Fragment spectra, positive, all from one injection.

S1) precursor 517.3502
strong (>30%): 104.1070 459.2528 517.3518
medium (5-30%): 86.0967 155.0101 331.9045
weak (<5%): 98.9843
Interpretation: Fragments with one fitting formula: 104.1070 C5H14NO+, 86.0967 C5H12N+. No confident formula. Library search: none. tR 6.4 min.

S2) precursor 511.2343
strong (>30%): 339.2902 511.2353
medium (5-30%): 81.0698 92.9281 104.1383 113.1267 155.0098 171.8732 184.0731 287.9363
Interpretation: Fragments with one fitting formula: 81.0698 C6H9+. Tentative formulas, best first: C24H40NaO8S+ 0.28. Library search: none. tR 6.4 min.

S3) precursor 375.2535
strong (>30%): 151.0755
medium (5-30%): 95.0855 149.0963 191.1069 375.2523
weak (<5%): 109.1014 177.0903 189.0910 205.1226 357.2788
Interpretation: Tentatively CC(=CCCC1(C)CCc2cc(O)c(C)c(C)c2O1)CCCC(C)C(=O)O (C23H34O4, [M+H]+). tR 6.5 min.
Structure candidates for C23H34O4 [M+H]+, most likely first: CC(=CCCC1(C)CCc2cc(O)c(C)c(C)c2O1)CCCC(C)C(=O)O (0.56); other (0.44)
Peak formulas, by exact mass: 375.2523 C23H35O4+ (precursor); 205.1226 C13H17O2+; 191.1069 C12H15O2+; 189.0910 C12H13O2+; 177.0903 C11H13O2+; 151.0755 C9H11O2+; 149.0963 C10H13O+; 109.1014 C8H13+; 95.0855 C7H11+

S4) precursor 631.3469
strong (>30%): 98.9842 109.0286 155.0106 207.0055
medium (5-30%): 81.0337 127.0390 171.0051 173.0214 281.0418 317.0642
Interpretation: Fragments with one fitting formula: 127.0390 C6H7O3+, 109.0286 C6H5O2+, 81.0337 C5H5O+. Tentative formulas, best first: C28H56O13P+ 0.35. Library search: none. tR 6.5 min.

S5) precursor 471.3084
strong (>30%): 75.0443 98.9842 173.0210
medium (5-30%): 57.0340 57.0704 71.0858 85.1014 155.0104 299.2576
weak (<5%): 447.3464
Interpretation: Tentatively the lipid LPG O-16:0 (C22H47O8P, [M+H]+). tR 6.6 min.
Peak formulas, by exact mass: 299.2576 C18H35O3+; 173.0210 C3H10O6P+; 155.0104 C3H8O5P+; 98.9842 H4O4P+; 85.1014 C6H13+; 75.0443 C3H7O2+; 71.0858 C5H11+; 57.0704 C4H9+; 57.0340 C3H5O+

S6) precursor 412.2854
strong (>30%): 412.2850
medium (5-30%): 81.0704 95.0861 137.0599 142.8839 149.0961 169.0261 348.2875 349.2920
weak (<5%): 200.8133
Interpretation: Fragments with one fitting formula: 95.0861 C7H11+, 81.0704 C6H9+. No confident formula. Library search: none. tR 6.6 min.

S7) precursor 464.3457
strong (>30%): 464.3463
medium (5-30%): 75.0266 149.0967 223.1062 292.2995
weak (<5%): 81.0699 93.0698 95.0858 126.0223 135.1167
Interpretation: Ion formula probably C24H47N3NaO4+. This ion alone may not settle the call. tR 6.7 min.
Peak formulas, by exact mass: 464.3463 C24H47N3NaO4+ (precursor); 292.2995 C20H38N+; 223.1062 C9H16N2NaO3+; 149.0967 C10H13O+; 135.1167 C10H15+; 95.0858 C7H11+; 93.0698 C7H9+; 81.0699 C6H9+

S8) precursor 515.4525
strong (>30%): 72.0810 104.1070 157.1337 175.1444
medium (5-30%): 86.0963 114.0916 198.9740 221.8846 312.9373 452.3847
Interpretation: Fragments with one fitting formula: 157.1337 C8H17N2O+, 114.0916 C6H12NO+, 104.1070 C5H14NO+, 86.0963 C5H12N+, 72.0810 C4H10N+. No confident formula. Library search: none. tR 6.7 min.
